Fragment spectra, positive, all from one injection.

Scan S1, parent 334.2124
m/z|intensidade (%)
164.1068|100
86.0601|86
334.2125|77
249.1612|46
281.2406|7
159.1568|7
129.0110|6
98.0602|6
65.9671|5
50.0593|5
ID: Assigned ions: 164.1068 C10H14NO+, 98.0602 C5H8NO+, 86.0601 C4H8NO+. Likely formula C18H27N3O3 ([M+H]+, ion C18H28N3O3+). RT = 150 s

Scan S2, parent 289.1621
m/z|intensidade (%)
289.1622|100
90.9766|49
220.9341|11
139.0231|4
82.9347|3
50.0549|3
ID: The ion is C12H26NaO6+. Another ion of the same compound would help confirm this. RT = 151 s

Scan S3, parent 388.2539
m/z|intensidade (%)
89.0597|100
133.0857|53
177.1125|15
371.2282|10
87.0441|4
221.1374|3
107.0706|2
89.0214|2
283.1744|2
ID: Mass differences fit NH3 to 371.2282. Fragments: 177.1125 C8H17O4+, 133.0857 C6H13O3+, 89.0597 C4H9O2+. Likely Octaethylene glycol, OCCOCCOCCOCCOCCOCCOCCOCCO (C16H34O9, [M+NH4]+). RT = 148 s.
Possible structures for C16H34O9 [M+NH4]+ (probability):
  90% Octaethylene glycol, OCCOCCOCCOCCOCCOCCOCCOCCO
  10% not listed

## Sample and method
Source given for the study: environmental samples
Acquired on: Q Exactive
Method: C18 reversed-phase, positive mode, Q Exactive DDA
Dataset: Earth Microbiome Project - EMP500 - Metabolomics v2 - Q-Exactive
